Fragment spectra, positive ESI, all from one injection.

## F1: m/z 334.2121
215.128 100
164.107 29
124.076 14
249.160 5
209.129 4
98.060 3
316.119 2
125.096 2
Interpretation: Ion formula C18H28N3O3+; adduct and structure open. This scan alone may not settle the call. Eluted at 12.2 min.

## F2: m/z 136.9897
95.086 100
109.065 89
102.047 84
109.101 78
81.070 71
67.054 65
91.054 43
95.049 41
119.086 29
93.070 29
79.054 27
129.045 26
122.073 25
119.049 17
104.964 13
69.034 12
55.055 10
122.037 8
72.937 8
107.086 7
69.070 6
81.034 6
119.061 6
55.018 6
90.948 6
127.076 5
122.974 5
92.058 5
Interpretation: Neutral losses: CH4O to 104.964. By mass alone: 55.018 C3H3O+. No formula scored well. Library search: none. Eluted at 11.9 min.

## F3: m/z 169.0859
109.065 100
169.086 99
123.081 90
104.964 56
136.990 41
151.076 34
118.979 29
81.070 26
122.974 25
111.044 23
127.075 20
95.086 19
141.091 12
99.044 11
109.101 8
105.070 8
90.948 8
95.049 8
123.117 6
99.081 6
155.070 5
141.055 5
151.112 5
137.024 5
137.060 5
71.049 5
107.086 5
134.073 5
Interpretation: Neutral losses: H2O to 151.076, C2H2O to 127.075, CH2O2 to 123.081, C2H4O2 to 109.065. By mass alone: 155.070 C8H11O3+, 141.091 C8H13O2+, 141.055 C7H9O3+, 127.075 C7H11O2+, 123.081 C8H11O+, 111.044 C6H7O2+, 109.101 C8H13+, 109.065 C7H9O+, 105.070 C8H9+, 99.081 C6H11O+, 99.044 C5H7O2+, 95.086 C7H11+, 95.049 C6H7O+, 81.070 C6H9+. No formula scored well. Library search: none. Eluted at 11.8 min.

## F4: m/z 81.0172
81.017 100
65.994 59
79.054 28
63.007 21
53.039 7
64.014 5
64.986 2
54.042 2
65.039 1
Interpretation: Neutral losses: H2O to 63.007. No formula scored well. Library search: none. Eluted at 11.8 min.

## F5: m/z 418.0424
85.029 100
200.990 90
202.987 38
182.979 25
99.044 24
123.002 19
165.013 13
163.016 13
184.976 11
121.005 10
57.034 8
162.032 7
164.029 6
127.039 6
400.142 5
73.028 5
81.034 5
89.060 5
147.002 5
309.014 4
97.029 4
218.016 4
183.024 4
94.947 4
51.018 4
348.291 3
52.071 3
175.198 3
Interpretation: By mass alone: 127.039 C6H7O3+, 99.044 C5H7O2+, 85.029 C4H5O2+, 73.028 C3H5O2+, 57.034 C3H5O+. No formula scored well. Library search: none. Eluted at 12.1 min.

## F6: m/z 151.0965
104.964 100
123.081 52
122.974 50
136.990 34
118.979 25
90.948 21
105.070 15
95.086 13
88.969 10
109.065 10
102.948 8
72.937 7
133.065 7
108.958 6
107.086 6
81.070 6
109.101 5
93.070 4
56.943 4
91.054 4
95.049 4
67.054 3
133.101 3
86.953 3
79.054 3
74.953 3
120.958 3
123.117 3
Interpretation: C6H15O4+; most likely C6H14O4 as [M+H]+. No structure assigned. Some main peaks are unassigned, so the spectrum may be mixed. Eluted at 11.9 min.

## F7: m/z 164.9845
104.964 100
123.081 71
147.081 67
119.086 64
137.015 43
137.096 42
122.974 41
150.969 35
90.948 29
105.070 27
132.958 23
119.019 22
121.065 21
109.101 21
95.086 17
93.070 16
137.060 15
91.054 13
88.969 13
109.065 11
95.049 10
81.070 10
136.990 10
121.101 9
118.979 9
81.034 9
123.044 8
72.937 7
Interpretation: Likely iron adduct ion: FeC3H9O4+. This scan alone may not settle the call. Eluted at 11.8 min.

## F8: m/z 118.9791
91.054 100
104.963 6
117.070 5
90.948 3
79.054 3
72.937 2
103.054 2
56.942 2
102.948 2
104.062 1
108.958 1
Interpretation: No formula scored well. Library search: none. Eluted at 12.2 min.

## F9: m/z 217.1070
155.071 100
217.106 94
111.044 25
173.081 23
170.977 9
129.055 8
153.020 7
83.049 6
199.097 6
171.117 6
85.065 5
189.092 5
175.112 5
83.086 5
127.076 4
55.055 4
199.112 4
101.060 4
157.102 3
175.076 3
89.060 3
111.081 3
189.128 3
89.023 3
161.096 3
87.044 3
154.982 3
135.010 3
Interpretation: C10H17O5+; most likely C10H16O5 as [M+H]+. No structure assigned. Eluted at 11.9 min.
Ranked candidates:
Lactone G (AA-DEG), O=C1CCCCC(=O)OCCOCCO1 as [M+H]+ 0.21
bis(2-hydroxyethyl) hexanedioate, O=C(CCCCC(=O)OCCO)OCCO as [M+H-H2O]+ 0.06
other 0.73
Annotated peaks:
83.049 = C5H7O+
83.086 = C6H11+
85.065 = C5H9O+
111.044 = C6H7O2+
127.076 = C7H11O2+
129.055 = C6H9O3+
155.071 = C8H11O3+
173.081 = C8H13O4+
199.097 = C10H15O4+
217.106 = C10H17O5+ precursor

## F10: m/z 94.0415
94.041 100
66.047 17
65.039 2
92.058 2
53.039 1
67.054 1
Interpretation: Neutral losses: CO to 66.047. By mass alone: 65.039 C5H5+, 53.039 C4H5+. No formula scored well. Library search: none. Eluted at 12.0 min.

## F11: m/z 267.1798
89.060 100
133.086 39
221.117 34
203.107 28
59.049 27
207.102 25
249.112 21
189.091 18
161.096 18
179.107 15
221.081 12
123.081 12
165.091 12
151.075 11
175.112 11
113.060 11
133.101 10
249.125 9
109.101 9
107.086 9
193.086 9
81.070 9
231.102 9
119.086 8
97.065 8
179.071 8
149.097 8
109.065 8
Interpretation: C12H27O6+; most likely C12H26O6 as [M+H]+. No structure assigned. Class: Organooxygen compounds. This scan alone may not settle the call. Eluted at 12.1 min.
Ranked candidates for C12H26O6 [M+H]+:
CC(O)COCCOCCOCCOCC(C)O 0.07
CC(CO)OCCOCCOCCOC(C)CO 0.04
OCCCOCCOCCOCCOCCCO 0.04
CC(CO)OCC(C)OCCOCCOCCO (in silico) 0.03
CC(O)COC(C)COCCOCCOCCO (in silico) 0.03
other 0.79
Annotated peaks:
59.049 = C3H7O+
81.070 = C6H9+
89.060 = C4H9O2+
97.065 = C6H9O+
107.086 = C8H11+
109.065 = C7H9O+
109.101 = C8H13+
113.060 = C6H9O2+
119.086 = C9H11+
123.081 = C8H11O+
133.086 = C6H13O3+
133.101 = C10H13+
149.097 = C10H13O+
151.075 = C9H11O2+
165.091 = C10H13O2+
179.107 = C11H15O2+

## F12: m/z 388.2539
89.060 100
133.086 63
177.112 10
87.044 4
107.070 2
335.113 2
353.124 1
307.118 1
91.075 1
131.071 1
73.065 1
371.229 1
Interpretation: Tentatively Octaethylene glycol, OCCOCCOCCOCCOCCOCCOCCOCCO (C16H34O9, [M+NH4]+). Class: Organooxygen compounds. Eluted at 11.8 min.
Ranked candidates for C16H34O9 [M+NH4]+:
Octaethylene glycol, OCCOCCOCCOCCOCCOCCOCCOCCO 0.69
other 0.31
Annotated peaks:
87.044 = C4H7O2+
89.060 = C4H9O2+
133.086 = C6H13O3+
177.112 = C8H17O4+

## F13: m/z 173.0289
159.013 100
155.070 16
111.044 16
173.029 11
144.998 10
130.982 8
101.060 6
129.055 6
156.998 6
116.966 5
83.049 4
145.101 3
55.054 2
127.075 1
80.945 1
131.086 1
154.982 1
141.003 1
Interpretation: No formula scored well. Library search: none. Eluted at 12.0 min.

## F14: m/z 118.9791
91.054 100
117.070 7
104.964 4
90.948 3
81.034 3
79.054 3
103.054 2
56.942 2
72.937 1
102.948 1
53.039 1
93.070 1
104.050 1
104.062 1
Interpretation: No formula scored well. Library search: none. Eluted at 11.9 min.

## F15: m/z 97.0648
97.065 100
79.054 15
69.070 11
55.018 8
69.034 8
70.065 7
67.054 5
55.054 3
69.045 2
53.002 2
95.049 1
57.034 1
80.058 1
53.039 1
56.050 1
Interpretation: Neutral losses: H2O to 79.054, CO to 69.070, C2H4 to 69.034, C3H6 to 55.018. By mass alone: 95.049 C6H7O+, 79.054 C6H7+, 69.070 C5H9+, 69.045 C3H5N2+, 69.034 C4H5O+, 67.054 C5H7+, 55.054 C4H7+, 55.018 C3H3O+. No formula scored well. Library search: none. Eluted at 12.1 min.

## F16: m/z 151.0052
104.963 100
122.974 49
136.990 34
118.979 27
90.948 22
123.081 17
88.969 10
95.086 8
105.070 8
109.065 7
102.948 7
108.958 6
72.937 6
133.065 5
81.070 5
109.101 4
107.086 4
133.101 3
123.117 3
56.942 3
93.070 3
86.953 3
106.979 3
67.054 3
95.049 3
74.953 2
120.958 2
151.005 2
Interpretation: Reads as inorganic or metal-containing ion. Eluted at 12.1 min.

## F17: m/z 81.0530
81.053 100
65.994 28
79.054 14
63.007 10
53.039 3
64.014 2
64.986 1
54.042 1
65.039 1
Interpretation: Ion formula probably C5H6N+. The selected precursor is its M+1 isotope peak. Eluted at 11.9 min.

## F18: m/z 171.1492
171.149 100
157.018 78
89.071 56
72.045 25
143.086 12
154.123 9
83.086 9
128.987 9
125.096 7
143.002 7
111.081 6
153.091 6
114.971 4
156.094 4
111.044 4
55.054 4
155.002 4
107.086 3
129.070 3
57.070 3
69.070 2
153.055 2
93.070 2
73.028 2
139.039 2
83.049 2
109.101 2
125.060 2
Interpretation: Ion formula probably C9H19N2O+. Eluted at 11.9 min.
Annotated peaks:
55.054 = C4H7+
72.045 = C3H6NO+
83.086 = C6H11+
89.071 = C3H9N2O+
111.081 = C7H11O+
125.096 = C8H13O+
154.123 = C9H16NO+
171.149 = C9H19N2O+ precursor

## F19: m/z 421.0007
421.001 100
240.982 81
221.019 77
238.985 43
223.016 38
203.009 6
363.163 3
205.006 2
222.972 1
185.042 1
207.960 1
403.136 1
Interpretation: [M+Na]+ of C12H19Cl3O8; a weak lead is Sucralose, OCC1OC(OC2(CCl)OC(CCl)C(O)C2O)C(O)C(O)C1Cl or something close to it. The selected precursor is its M+2 isotope peak. Eluted at 12.1 min.

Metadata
Instrument: Q Exactive HF
Study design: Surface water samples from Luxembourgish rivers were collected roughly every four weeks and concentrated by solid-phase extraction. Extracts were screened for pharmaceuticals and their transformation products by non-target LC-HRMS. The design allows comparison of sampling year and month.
Method: LC-HRMS Q Exactive HF, positive mode
Setting: river, Luxembourg monitoring
Extract: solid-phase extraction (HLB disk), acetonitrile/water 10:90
Material: river surface water
Project: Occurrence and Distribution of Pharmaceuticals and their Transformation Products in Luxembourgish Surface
